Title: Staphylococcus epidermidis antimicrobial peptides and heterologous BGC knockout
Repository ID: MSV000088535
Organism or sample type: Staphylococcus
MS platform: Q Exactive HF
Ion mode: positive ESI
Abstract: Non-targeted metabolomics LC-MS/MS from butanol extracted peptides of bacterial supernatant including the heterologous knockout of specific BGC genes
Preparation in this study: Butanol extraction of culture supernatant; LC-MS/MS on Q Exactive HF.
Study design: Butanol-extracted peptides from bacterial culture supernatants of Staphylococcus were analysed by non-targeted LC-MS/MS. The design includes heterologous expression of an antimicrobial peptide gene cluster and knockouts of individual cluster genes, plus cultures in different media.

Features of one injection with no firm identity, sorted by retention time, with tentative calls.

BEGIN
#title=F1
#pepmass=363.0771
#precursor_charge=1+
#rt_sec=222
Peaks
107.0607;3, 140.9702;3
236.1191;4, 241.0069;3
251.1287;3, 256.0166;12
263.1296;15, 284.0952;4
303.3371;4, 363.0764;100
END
Formula candidates: C17H17Cl2N4O+ 0.73. Top candidate: [M+H]+ of C17H16Cl2N4O. Under C17H17Cl2N4O+: peaks explained: 284.0952 C16H15ClN3+, 263.1296 C16H15N4+, 236.1191 C15H14N3+, 107.0607 C6H7N2+. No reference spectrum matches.

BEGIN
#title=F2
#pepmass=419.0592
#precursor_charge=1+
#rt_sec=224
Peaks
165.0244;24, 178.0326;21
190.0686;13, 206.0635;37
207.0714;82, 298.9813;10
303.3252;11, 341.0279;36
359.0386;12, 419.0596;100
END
Precursor loses C2H4O2 to 359.0386. Formula candidates: C17H21Cl2N2O4S+ 0.08. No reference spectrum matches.

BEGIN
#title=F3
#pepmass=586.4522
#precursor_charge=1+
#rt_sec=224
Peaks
57.0342;6 = C3H5O+, 59.0498;100 = C3H7O+
74.0970;38, 117.0910;29 = C6H13O2+
130.9752;4, 249.2251;4
303.3222;5, 359.6574;4
503.1275;4
END
Tentative composition C29H64NO10+. Class: Organooxygen compounds.

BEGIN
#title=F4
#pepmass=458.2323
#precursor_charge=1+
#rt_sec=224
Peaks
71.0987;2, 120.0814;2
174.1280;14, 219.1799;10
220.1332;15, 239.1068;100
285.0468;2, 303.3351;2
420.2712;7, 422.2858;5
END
Formula candidates: C29H32NO4+ 0.69. Top candidate: [M+H]+ of C29H31NO4. Under C29H32NO4+: fragments: 239.1068 C16H15O2+, 220.1332 C13H18NO2+, 174.1280 C12H16N+. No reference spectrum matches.

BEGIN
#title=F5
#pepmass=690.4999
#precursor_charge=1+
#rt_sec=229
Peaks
57.0343;19 = C3H5O+, 59.0498;100 = C3H7O+
89.0601;56 = C4H9O2+, 117.0915;25 = C6H13O2+
133.0858;58 = C6H13O3+, 217.9594;27
431.2024;8, 431.2652;9
465.1946;7, 486.6937;7
END
Tentative composition C33H72NO13+.

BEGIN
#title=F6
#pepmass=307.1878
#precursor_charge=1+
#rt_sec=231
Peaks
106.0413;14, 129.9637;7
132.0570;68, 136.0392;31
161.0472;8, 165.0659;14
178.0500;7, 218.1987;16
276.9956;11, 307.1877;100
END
No confident formula. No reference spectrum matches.

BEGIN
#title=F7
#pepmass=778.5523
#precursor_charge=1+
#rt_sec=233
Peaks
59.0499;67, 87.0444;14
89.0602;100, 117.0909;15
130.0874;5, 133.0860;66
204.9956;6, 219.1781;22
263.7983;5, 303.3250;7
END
Small ions: 133.0860 C6H13O3+, 117.0909 C6H13O2+, 89.0602 C4H9O2+, 87.0444 C4H7O2+. Possible markers: 133.0860 (polyethylene glycol unit), 89.0602 (polyethylene glycol unit). No confident formula. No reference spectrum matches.

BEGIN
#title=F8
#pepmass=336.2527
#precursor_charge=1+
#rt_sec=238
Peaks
62.0606;14 = C2H8NO+, 67.0548;2 = C5H7+
71.0859;5 = C5H11+, 81.0703;5 = C6H9+
98.0602;6 = C5H8NO+, 99.0804;5 = C6H11O+
109.0648;3 = C7H9O+, 236.1633;2
318.2422;14, 336.2529;100 = C20H34NO3+ precursor
END
The ion is C20H34NO3+.

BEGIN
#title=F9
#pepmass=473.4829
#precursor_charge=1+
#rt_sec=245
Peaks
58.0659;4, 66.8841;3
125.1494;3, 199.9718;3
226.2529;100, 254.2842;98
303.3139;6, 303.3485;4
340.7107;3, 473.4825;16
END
Formula candidates: C32H61N2+ 0.74. Top candidate: [M+H]+ of C32H60N2. Under C32H61N2+: assigned ions: 254.2842 C17H36N+, 226.2529 C15H32N+. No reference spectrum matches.

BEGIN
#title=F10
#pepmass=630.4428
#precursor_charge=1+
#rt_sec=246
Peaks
59.0498;100 = C3H7O+, 74.0970;8
80.1030;6, 117.0910;18 = C6H13O2+
131.0706;24 = C6H11O3+, 219.1702;17
219.1935;10, 289.3030;6
303.3324;7, 545.0408;5
END
Likely formula C30H60O12 ([M+NH4]+, ion C30H64NO12+). A better scan would help confirm this.
Ranked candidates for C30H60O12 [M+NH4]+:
CC(O)COC(C)COC(C)COC(C)COC(C)COC(C)COC(C)COC(C)COC(C)COC(C)C(=O)O (in silico) (0.10)
CC(O)COC(C)COC(C)COC(C)COC(C)COC(C)COC(C)COC(C)COC(C)COCCC(=O)O (0.04)
other (0.86)

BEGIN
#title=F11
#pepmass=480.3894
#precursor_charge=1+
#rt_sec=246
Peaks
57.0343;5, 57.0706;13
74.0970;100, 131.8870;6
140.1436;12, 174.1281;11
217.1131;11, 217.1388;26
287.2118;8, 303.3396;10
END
Small ions: 174.1281 C12H16N+, 140.1436 C9H18N+, 74.0970 C4H12N+. Formula candidates: C25H54NO7+ 0.45. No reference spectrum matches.

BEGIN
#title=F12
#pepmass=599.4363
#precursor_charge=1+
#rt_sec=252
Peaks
57.0343;8 = C3H5O+, 59.0498;100 = C3H7O+
91.0890;6, 115.0758;6 = C6H11O2+
117.0916;16 = C6H13O2+, 292.3382;4
END
[M+H]+ of C30H62O11; probably PPG (10), CC(O)COC(C)COC(C)COC(C)COC(C)COC(C)COC(C)COC(C)COC(C)COC(C)CO or a near isomer. Class: Organooxygen compounds.
Ranked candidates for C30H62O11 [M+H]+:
PPG (10), CC(O)COC(C)COC(C)COC(C)COC(C)COC(C)COC(C)COC(C)COC(C)COC(C)CO (0.45)
CC(O)COC(C)COC(C)COC(C)COC(C)COCC(C)OCC(C)OCC(C)OCC(C)OCC(C)O (0.11)
other (0.44)

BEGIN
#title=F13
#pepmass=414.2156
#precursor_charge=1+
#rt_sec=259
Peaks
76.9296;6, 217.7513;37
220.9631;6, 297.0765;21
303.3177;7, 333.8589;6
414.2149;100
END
Tentative composition C21H33KN3O3+. Another ion of the same compound would help confirm this.

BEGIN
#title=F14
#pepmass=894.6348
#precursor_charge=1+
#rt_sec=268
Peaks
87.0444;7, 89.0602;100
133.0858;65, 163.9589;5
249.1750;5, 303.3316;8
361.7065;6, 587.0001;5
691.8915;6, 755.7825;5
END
Small ions: 133.0858 C6H13O3+, 89.0602 C4H9O2+, 87.0444 C4H7O2+. Possible markers: 133.0858 (polyethylene glycol unit), 89.0602 (polyethylene glycol unit). No confident formula. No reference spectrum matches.

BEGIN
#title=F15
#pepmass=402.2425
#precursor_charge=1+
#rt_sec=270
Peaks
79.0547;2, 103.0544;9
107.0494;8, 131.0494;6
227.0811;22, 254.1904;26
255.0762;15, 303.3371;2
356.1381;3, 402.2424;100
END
Small ions: 107.0494 C7H7O+, 103.0544 C8H7+, 79.0547 C6H7+. No confident formula. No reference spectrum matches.

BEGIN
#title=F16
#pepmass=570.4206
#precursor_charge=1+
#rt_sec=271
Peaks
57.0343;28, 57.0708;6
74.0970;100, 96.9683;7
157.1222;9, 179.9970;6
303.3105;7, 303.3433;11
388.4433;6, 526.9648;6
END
Small ions: 157.1222 C9H17O2+, 74.0970 C4H12N+. No confident formula. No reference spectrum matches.

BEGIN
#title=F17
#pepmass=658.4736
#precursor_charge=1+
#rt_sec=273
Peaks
57.0342;17 = C3H5O+, 57.0706;9 = C4H9+
59.0498;13 = C3H7O+, 74.0970;100
99.0810;4 = C6H11O+, 157.1223;5 = C9H17O2+
265.3186;5, 303.3086;5
303.3444;10, 491.9170;4
END
The ion is C32H68NO12+. Class: Organooxygen compounds. A better scan would help confirm this.

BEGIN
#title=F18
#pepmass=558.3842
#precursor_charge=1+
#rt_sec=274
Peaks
57.0706;30 = C4H9+, 59.0498;11 = C3H7O+
71.0862;44 = C5H11+, 73.0654;11 = C4H9O+
87.0445;13 = C4H7O2+, 89.0602;54 = C4H9O2+
103.0393;100 = C4H7O3+, 103.0760;11 = C5H11O2+
133.0860;17 = C6H13O3+, 303.3271;17
END
[M+NH4]+ of C26H52O11; best candidate, uncertain: CCCCCCCCOCCOCCOCCOCCOCCOCCOCCOCCOCC(=O)O.
Ranked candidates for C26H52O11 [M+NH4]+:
CCCCCCCCOCCOCCOCCOCCOCCOCCOCCOCCOCC(=O)O (0.52)
other (0.48)

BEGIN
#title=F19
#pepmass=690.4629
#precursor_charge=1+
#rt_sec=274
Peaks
57.0706;35 = C4H9+, 59.0498;18 = C3H7O+
71.0861;51 = C5H11+, 73.0654;13 = C4H9O+
87.0445;20 = C4H7O2+, 89.0601;52 = C4H9O2+
103.0393;100 = C4H7O3+, 133.0859;17 = C6H13O3+
218.1446;14, 218.1705;16
END
[M+NH4]+ of C32H64O14, probably CCCCCCCCOCCOCCOCCOCCOCCOCCOCCOCCOCCOCCOCCOCC(=O)O. Class: Carboxylic acids and derivatives.
Ranked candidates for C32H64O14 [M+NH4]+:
CCCCCCCCOCCOCCOCCOCCOCCOCCOCCOCCOCCOCCOCCOCC(=O)O (0.73)
other (0.27)

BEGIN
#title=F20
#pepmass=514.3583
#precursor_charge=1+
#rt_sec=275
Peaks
57.0705;29 = C4H9+, 59.0498;10 = C3H7O+
71.0861;50 = C5H11+, 73.0652;10 = C4H9O+
87.0444;17 = C4H7O2+, 89.0601;57 = C4H9O2+
103.0393;100 = C4H7O3+, 103.0755;16 = C5H11O2+
133.0858;16 = C6H13O3+, 147.0647;9 = C6H11O4+
END
[M+NH4]+ of C24H48O10; best candidate, uncertain: CCCCCCCCOCCOCCOCCOCCOCCOCCOCCOCC(=O)O.
Ranked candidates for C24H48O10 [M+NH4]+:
CCCCCCCCOCCOCCOCCOCCOCCOCCOCCOCC(=O)O (0.64)
other (0.36)

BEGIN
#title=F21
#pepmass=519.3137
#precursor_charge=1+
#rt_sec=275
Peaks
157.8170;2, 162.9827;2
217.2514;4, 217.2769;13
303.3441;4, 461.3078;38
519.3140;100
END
The ion is C24H48NaO10+. Another ion of the same compound would help confirm this.

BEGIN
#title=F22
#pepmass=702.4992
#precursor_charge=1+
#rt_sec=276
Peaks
57.0705;11 = C4H9+, 74.0970;100
87.0447;3, 89.0604;3
303.3415;4, 303.8402;3
END
Tentative composition C34H72NO13+. A better scan would help confirm this.

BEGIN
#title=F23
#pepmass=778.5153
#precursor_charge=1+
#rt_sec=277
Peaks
57.0705;30 = C4H9+, 59.0498;17 = C3H7O+
71.0861;57 = C5H11+, 73.0654;17 = C4H9O+
87.0443;24 = C4H7O2+, 89.0602;70 = C4H9O2+
103.0393;100 = C4H7O3+, 117.0913;12 = C6H13O2+
133.0857;21 = C6H13O3+, 303.3345;14
END
Tentative composition C36H76NO16+.

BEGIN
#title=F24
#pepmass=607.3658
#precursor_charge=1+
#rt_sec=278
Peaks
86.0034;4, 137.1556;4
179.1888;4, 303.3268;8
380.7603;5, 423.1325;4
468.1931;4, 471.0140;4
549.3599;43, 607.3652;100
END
The ion is C28H56NaO12+. Another ion of the same compound would help confirm this.

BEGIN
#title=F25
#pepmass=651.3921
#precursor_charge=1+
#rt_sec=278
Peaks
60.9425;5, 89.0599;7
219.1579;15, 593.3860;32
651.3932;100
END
The ion is C30H60NaO13+. Another ion of the same compound would help confirm this.

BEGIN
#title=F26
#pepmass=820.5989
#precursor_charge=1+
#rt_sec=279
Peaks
57.0340;9 = C3H5O+, 59.0498;79 = C3H7O+
87.0443;10 = C4H7O2+, 89.0602;100 = C4H9O2+
117.0911;26 = C6H13O2+, 147.1012;19 = C7H15O3+
303.3261;18, 414.5110;6
439.4006;6, 466.7172;6
END
Tentative composition C40H86NO15+.
Ranked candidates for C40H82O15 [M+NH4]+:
CCCCCCCCCCCCOCCOCCOCCOCCOCCOCCOCCOCCOCCOCCOCCOCCOCCOCCO (0.06)
CCCCCCOCCOCCOCCOCCOCCOCCOCCOCCOCCOCCOCCOCCOCCOCCOCCCCCC (0.04)
COCC(O)COC(C)COC(C)COC(C)COC(C)COC(C)COC(C)COC(C)COC(C)COC(C)COC(C)COC(C)COC(C)CO (0.04)
other (0.86)

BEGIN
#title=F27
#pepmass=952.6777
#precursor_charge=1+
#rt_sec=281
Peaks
69.9618;4, 85.0650;5 = C5H9O+
87.0445;12 = C4H7O2+, 89.0602;100 = C4H9O2+
133.0862;77 = C6H13O3+, 207.8964;5
217.0837;33, 285.7453;5
303.3423;8, 476.1754;5
END
[M+NH4]+ of C46H94O18; a weak lead is CCCCCCCCCCCCOCCOCCOCCOCCOCCOCCOCCOCCOCCOCCOCCOCCOCCOCCOCCOCCOCCO or something close to it. A better scan would help confirm this.
Ranked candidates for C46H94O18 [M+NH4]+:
CCCCCCCCCCCCOCCOCCOCCOCCOCCOCCOCCOCCOCCOCCOCCOCCOCCOCCOCCOCCOCCO (0.51)
other (0.49)

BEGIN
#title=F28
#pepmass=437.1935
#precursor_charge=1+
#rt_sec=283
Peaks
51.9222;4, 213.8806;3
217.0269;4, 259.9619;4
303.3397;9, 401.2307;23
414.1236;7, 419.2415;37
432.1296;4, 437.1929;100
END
Tentative composition C24H30NaO6+. Another ion of the same compound would help confirm this.

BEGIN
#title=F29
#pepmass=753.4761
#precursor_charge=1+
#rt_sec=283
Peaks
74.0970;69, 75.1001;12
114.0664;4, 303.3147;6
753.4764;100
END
Tentative composition C36H74KO13+. Another ion of the same compound would help confirm this.

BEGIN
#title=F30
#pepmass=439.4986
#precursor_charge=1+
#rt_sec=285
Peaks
57.0706;4 = C4H9+, 127.1699;3
218.8752;15, 226.2155;6
226.2529;97 = C15H32N+, 254.2523;6
254.2840;100 = C17H36N+ (C12H27N lost), 303.3186;5
403.2518;4, 439.4991;44 = C29H63N2+ precursor
END
Likely formula C29H62N2 ([M+H]+, ion C29H63N2+).

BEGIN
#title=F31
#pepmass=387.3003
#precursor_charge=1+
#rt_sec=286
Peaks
57.0705;5 = C4H9+, 161.1080;6 = C10H13N2+
189.1387;10 = C12H17N2+ (C12H22O2 lost), 194.1903;5 = C13H24N+ (C11H15NO2 lost)
208.2057;9 = C14H26N+ (C10H13NO2 lost), 261.1575;8
287.2485;14 = C19H31N2+ (C5H8O2 lost), 303.3292;14
369.1386;5, 387.3020;100 = C24H39N2O2+ precursor
END
Tentative composition C24H39N2O2+.
Ranked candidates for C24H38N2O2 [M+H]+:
CC1(C)CCC(CN2CCN(C(=O)OC(C)(C)C)CC2)C(c2ccccc2)C1 (0.11)
other (0.89)

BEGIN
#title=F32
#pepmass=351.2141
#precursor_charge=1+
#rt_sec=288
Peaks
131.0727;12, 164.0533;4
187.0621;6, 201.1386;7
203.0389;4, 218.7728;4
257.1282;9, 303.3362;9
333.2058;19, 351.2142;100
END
No confident formula. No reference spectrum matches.

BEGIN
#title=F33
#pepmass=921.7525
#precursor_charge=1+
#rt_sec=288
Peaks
69.0704;8 = C5H9+, 81.0703;7 = C6H9+
83.0859;7 = C6H11+, 299.8824;5
303.3253;6, 319.2242;38 = C18H32NaO3+
639.4937;38, 816.6060;6
921.7515;100 = C57H102NaO7+ precursor
END
Tentative composition C57H102NaO7+.

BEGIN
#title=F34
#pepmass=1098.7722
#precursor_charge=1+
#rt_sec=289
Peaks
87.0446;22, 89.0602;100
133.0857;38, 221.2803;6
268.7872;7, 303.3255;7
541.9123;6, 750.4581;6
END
Small ions: 133.0857 C6H13O3+, 89.0602 C4H9O2+, 87.0446 C4H7O2+. Possible markers: 133.0857 (polyethylene glycol unit), 89.0602 (polyethylene glycol unit). No confident formula. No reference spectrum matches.
